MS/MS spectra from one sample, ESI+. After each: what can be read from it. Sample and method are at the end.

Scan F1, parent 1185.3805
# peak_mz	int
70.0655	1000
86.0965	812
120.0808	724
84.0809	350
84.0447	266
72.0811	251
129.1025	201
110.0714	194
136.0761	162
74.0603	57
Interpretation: By mass alone: 136.0761 C8H10NO+, 129.1025 C6H13N2O+, 120.0808 C8H10N+, 110.0714 C5H8N3+, 86.0965 C5H12N+, 84.0809 C5H10N+, 84.0447 C4H6NO+, 74.0603 C3H8NO+, 72.0811 C4H10N+, 70.0655 C4H8N+. Commonly read as 136.0761 (tyrosine immonium), 120.0808 (phenylalanine immonium), 110.0714 (histidine immonium), though other structures fit. Retention 4.7 min.

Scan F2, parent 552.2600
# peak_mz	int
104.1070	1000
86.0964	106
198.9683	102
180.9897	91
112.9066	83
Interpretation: By mass alone: 104.1070 C5H14NO+, 86.0964 C5H12N+. Commonly read as 104.1070 (choline), though other structures fit. Retention 5.6 min.

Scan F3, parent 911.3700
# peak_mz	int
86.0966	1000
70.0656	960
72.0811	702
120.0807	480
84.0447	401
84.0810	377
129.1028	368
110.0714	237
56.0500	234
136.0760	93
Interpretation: By mass alone: 136.0760 C8H10NO+, 129.1028 C6H13N2O+, 120.0807 C8H10N+, 110.0714 C5H8N3+, 86.0966 C5H12N+, 84.0810 C5H10N+, 84.0447 C4H6NO+, 72.0811 C4H10N+, 70.0656 C4H8N+, 56.0500 C3H6N+. Commonly read as 120.0807 (phenylalanine immonium), 110.0714 (histidine immonium), 86.0966 (leucine or isoleucine immonium), though other structures fit. Retention 5.0 min.

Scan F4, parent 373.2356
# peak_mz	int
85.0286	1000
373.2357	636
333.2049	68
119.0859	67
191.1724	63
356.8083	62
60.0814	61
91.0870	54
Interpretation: Tentative composition C23H33O4+. A better scan would help confirm this. Retention 6.1 min.
Peak formulas, by exact mass: 85.0286 C4H5O2+; 119.0859 C9H11+; 373.2357 precursor

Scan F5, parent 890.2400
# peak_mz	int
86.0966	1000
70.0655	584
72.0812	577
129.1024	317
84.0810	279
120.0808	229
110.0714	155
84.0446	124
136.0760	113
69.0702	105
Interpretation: By mass alone: 136.0760 C8H10NO+, 129.1024 C6H13N2O+, 120.0808 C8H10N+, 110.0714 C5H8N3+, 86.0966 C5H12N+, 84.0810 C5H10N+, 84.0446 C4H6NO+, 72.0812 C4H10N+, 70.0655 C4H8N+, 69.0702 C5H9+. Commonly read as 120.0808 (phenylalanine immonium), 110.0714 (histidine immonium), 84.0810 (lysine or pipecolate immonium), though other structures fit. Retention 5.3 min.

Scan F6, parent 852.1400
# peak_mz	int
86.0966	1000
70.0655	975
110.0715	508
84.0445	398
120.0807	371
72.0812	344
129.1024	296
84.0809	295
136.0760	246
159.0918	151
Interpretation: By mass alone: 159.0918 C10H11N2+, 136.0760 C8H10NO+, 129.1024 C6H13N2O+, 120.0807 C8H10N+, 110.0715 C5H8N3+, 86.0966 C5H12N+, 84.0809 C5H10N+, 84.0445 C4H6NO+, 72.0812 C4H10N+, 70.0655 C4H8N+. Commonly read as 159.0918 (tryptophan immonium), 136.0760 (tyrosine immonium), 120.0807 (phenylalanine immonium), though other structures fit. Retention 4.7 min.

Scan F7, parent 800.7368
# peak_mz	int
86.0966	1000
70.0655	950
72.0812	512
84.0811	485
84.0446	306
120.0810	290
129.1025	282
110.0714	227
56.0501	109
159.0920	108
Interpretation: By mass alone: 159.0920 C10H11N2+, 129.1025 C6H13N2O+, 120.0810 C8H10N+, 110.0714 C5H8N3+, 86.0966 C5H12N+, 84.0811 C5H10N+, 84.0446 C4H6NO+, 72.0812 C4H10N+, 70.0655 C4H8N+, 56.0501 C3H6N+. Commonly read as 120.0810 (phenylalanine immonium), 110.0714 (histidine immonium), 86.0966 (leucine or isoleucine immonium), though other structures fit. Retention 5.0 min.

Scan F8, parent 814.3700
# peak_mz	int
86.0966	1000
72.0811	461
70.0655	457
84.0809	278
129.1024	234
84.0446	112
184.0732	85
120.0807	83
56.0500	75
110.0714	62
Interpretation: By mass alone: 129.1024 C6H13N2O+, 120.0807 C8H10N+, 110.0714 C5H8N3+, 86.0966 C5H12N+, 84.0809 C5H10N+, 84.0446 C4H6NO+, 72.0811 C4H10N+, 70.0655 C4H8N+, 56.0500 C3H6N+. Commonly read as 84.0809 (lysine or pipecolate immonium), 70.0655 (proline immonium), though other structures fit. Retention 5.9 min.

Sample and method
Sample origin: Mus musculus
Acquired on: Q Exactive
Study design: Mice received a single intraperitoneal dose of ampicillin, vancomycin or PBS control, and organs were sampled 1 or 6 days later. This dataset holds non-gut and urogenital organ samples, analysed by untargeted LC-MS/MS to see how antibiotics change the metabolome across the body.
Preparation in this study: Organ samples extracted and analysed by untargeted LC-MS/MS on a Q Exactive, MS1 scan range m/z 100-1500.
Sex: female
Dataset: ABX 3D Mouse Plates 22-28
MassIVE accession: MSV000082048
